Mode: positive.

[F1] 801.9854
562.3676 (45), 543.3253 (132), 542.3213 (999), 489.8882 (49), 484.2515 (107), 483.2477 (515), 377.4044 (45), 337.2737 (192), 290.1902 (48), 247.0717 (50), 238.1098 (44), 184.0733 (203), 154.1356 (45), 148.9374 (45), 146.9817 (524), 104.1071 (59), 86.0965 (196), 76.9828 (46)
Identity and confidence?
Fragments with one fitting formula: 104.1071 C5H14NO+, 86.0965 C5H12N+. Formula: undetermined. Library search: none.

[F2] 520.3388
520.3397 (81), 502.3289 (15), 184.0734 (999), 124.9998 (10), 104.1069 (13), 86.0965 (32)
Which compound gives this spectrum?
Likely the lipid LPC 18:2 (C26H50NO7P, [M+H]+).

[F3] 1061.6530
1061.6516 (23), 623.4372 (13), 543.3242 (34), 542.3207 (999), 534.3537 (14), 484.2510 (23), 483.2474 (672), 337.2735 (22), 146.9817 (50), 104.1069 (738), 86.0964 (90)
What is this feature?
Composition C52H100N2NaO14P2+; not identified further.

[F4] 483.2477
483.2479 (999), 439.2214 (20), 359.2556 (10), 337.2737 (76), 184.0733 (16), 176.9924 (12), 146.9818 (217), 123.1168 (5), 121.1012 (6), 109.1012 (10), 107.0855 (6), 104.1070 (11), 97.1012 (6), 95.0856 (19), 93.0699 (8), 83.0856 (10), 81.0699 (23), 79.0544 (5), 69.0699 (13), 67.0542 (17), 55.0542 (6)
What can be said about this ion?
Fragments with one fitting formula: 95.0856 C7H11+, 81.0699 C6H9+, 67.0542 C5H7+. Ranked ion formulas (unconfirmed): C23H41NaO7P+ (96% of fragment height). Top candidate: [M+Na]+ of C23H41O7P. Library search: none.

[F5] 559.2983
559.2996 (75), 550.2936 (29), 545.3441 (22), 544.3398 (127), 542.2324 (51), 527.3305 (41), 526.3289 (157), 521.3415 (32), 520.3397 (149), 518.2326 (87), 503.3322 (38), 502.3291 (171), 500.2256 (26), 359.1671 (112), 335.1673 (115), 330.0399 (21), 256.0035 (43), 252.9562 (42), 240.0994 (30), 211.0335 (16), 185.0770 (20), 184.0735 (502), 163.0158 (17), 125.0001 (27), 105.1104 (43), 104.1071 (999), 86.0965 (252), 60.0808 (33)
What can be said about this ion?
Fragments with one fitting formula: 104.1071 C5H14NO+, 86.0965 C5H12N+. Possible markers: 104.1071 (choline). Formula: undetermined. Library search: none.

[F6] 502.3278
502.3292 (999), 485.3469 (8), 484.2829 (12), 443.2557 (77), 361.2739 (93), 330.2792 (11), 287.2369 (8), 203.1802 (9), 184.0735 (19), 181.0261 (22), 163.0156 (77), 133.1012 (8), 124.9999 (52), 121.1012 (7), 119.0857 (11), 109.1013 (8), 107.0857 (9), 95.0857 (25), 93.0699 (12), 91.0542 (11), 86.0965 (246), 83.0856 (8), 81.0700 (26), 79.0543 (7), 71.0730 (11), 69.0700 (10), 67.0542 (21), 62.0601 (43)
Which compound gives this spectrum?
Mass differences fit C3H9N to 443.2557. Ion formula probably C26H49NO6P+.

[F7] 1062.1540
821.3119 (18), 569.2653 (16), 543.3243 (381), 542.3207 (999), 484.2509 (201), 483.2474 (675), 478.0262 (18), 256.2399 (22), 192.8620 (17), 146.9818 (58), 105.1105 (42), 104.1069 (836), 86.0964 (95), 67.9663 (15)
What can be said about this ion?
Fragments with one fitting formula: 104.1069 C5H14NO+, 86.0964 C5H12N+. Possible markers: 104.1069 (choline). Formula: undetermined. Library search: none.

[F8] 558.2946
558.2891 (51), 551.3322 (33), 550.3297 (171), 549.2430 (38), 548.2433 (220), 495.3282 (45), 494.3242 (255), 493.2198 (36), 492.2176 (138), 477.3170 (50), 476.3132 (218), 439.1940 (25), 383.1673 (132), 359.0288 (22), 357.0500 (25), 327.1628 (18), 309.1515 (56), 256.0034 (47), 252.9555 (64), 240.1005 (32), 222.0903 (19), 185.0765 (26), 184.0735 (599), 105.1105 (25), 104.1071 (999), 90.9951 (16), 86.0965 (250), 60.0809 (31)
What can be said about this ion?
Peaks explained: 104.1071 C5H14NO+, 86.0965 C5H12N+. Tentatively the lipid LPC 18:2 (C26H50NO7P, [M+K]+).

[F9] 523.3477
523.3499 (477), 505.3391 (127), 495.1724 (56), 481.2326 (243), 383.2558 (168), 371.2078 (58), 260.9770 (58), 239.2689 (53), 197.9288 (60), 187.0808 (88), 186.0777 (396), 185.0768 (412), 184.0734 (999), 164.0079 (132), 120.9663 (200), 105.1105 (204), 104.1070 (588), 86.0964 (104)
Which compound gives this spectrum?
Mass differences fit H2O to 505.3391. Fragments with one fitting formula: 104.1070 C5H14NO+, 86.0964 C5H12N+. Possible markers: 104.1070 (choline). Formula: undetermined. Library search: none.

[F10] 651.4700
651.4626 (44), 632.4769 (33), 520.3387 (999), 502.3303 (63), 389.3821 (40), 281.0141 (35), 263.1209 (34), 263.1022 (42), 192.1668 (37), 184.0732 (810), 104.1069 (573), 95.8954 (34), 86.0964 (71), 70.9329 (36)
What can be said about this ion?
Assigned ions: 520.3387 C26H51NO7P+, 184.0732 C5H15NO4P+, 104.1069 C5H14NO+. Tentatively the lipid PC 25:1 (C33H64NO8P, [M+NH4]+).

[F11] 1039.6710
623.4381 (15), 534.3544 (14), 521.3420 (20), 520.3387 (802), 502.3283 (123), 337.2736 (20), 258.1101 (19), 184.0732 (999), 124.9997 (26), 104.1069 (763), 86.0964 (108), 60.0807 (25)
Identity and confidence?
Fragments: 502.3283 C26H49NO6P+, 184.0732 C5H15NO4P+, 104.1069 C5H14NO+. Ion formula probably C52H101N2O14P2+.

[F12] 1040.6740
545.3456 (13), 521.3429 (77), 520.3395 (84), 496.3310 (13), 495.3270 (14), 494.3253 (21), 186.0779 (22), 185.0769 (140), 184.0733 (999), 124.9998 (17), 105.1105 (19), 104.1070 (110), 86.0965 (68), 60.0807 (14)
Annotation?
Ion formula probably C52H101N2O14P2+. The selected precursor is its M+1 isotope peak.

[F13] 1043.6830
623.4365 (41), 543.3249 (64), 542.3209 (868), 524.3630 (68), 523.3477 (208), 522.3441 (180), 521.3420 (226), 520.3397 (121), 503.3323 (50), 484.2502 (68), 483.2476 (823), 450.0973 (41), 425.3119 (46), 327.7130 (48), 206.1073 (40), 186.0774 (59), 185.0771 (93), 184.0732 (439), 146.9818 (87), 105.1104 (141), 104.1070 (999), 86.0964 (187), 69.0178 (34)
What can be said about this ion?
Fragments with one fitting formula: 104.1070 C5H14NO+, 86.0964 C5H12N+. Possible markers: 104.1070 (choline). Formula: undetermined. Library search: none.

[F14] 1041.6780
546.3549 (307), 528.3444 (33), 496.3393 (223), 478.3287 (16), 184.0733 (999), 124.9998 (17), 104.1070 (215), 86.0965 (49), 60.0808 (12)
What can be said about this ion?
Ion formula probably C52H101N2O14P2+. The selected precursor is its M+2 isotope peak.

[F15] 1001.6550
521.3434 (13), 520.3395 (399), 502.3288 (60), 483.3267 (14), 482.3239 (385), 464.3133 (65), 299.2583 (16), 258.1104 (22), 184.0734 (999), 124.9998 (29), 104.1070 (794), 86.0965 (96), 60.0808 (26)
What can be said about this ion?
Fragments with one fitting formula: 104.1070 C5H14NO+, 86.0965 C5H12N+. Possible markers: 104.1070 (choline). Formula: undetermined. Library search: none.
